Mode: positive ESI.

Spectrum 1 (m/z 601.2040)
[89.061, 0.02] [C4H9O2+], [133.086, 0.03] [C6H13O3+], [177.112, 0.02] [C8H17O4+], [233.077, 0.19] [C11H14NaO4+], [234.081, 0.02], [261.108, 0.02] [C13H18NaO4+], [261.219, 0.01], [365.135, 0.03] [C22H21O5+], [381.094, 0.23], [382.097, 0.05], [479.167, 0.15] [C18H32NaO13+], [480.169, 0.04], [599.356, 0.03], [601.204, 1.00] [C25H38NaO15+ (precursor)]
Result: Ion formula probably C25H38NaO15+. The call may need more than this one scan. Estimated probability 0.62. tR 434 s.

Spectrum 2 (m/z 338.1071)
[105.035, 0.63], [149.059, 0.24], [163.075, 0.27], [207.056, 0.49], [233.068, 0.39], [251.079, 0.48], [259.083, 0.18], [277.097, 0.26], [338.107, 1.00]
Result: Ion formula probably C18H18NaO5+. The selected precursor is its M+1 isotope peak. tR 433 s.

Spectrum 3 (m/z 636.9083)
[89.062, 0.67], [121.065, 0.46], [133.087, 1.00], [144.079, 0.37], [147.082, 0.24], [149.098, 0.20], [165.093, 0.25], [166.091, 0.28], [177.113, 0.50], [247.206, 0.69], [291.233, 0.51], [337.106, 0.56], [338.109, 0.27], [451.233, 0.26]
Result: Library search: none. No formula scored well. tR 425 s.

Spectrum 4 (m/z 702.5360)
[85.101, 0.10] [C6H13+], [89.061, 0.45] [C4H9O2+], [117.091, 0.07] [C6H13O2+], [133.086, 1.00] [C6H13O3+], [134.087, 0.08], [177.112, 0.51] [C8H17O4+], [221.138, 0.13] [C10H21O5+], [271.262, 0.09] [C17H35O2+], [315.289, 0.11] [C19H39O3+], [365.136, 0.32], [503.308, 0.10] [C22H47O12+], [685.508, 0.27] [C35H73O12+], [686.520, 0.08], [702.533, 0.41] [C35H76NO12+ (precursor)]
Result: Ion formula probably C35H76NO12+. Estimated probability 0.63. tR 437 s.
Possible structures for C35H72O12 [M+NH4]+ (probability): CCCCCCCCCCCCCOCCOCCOCCOCCOCCOCCOCCOCCOCCOCCOCCO (34%) | CC(C)CCCCCCCCCCOCCOCCOCCOCCOCCOCCOCCOCCOCCOCCOCCO (4%) | something else (62%)

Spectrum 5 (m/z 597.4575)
[85.103, 0.18] [C6H13+], [89.061, 0.52] [C4H9O2+], [121.064, 0.10] [C8H9O+], [133.086, 0.94] [C6H13O3+], [149.059, 0.23] [C9H9O2+], [163.076, 0.24] [C10H11O2+], [177.111, 0.42] [C8H17O4+], [233.077, 0.30], [261.221, 0.11] [C18H29O+], [381.096, 0.40], [479.165, 0.14], [594.371, 0.10], [595.379, 1.00], [595.860, 0.18]
Result: Likely formula C31H64O10 ([M+H]+, ion C31H65O10+). A better scan would help confirm this. Estimated probability 0.91. tR 437 s.
Possible structures for C31H64O10 [M+H]+ (probability): CCCCCCCCCCCCCOCCOCCOCCOCCOCCOCCOCCOCCOCCO (23%) | CC(C)CCCCCCCCCCOCCOCCOCCOCCOCCOCCOCCOCCOCCO (4%) | CCCCCCCCCCC(C)COCCOCCOCCOCCOCCOCCOCCOCCOCCO (3%) | something else (70%)

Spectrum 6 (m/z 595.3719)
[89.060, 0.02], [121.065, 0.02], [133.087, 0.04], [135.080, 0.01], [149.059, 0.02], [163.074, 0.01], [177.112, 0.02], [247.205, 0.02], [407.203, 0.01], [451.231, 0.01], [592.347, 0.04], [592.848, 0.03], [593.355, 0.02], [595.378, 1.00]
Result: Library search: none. No formula scored well. Fragments with one fitting formula: 89.060 C4H9O2+. Often a marker: 89.060 (polyethylene glycol unit); isomers are possible. tR 428 s.

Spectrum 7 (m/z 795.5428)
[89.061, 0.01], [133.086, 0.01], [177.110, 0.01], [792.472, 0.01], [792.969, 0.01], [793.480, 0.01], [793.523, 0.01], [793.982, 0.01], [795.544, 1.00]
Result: Ion formula probably C39H80NaO14+. Another ion of the same compound would help confirm this. tR 435 s.

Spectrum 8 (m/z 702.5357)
[85.103, 0.12] [C6H13+], [89.061, 0.53] [C4H9O2+], [117.091, 0.11] [C6H13O2+], [133.086, 1.00] [C6H13O3+], [177.111, 0.63] [C8H17O4+], [221.138, 0.12] [C10H21O5+], [265.162, 0.09] [C12H25O6+], [315.288, 0.08] [C19H39O3+], [365.136, 0.40], [503.303, 0.09] [C22H47O12+], [685.508, 0.28] [C35H73O12+], [686.515, 0.13], [699.421, 0.10], [702.536, 0.53] [C35H76NO12+ (precursor)]
Result: Likely formula C35H72O12 ([M+NH4]+, ion C35H76NO12+). A better scan would help confirm this. Estimated probability 0.85. tR 435 s.
Possible structures for C35H72O12 [M+NH4]+ (probability): CCCCCCCCCCCCCOCCOCCOCCOCCOCCOCCOCCOCCOCCOCCOCCO (33%) | CC(C)CCCCCCCCCCOCCOCCOCCOCCOCCOCCOCCOCCOCCOCCOCCO (7%) | something else (60%)

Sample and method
Source: Homo sapiens
Mass spectrometer: maXis
Preparation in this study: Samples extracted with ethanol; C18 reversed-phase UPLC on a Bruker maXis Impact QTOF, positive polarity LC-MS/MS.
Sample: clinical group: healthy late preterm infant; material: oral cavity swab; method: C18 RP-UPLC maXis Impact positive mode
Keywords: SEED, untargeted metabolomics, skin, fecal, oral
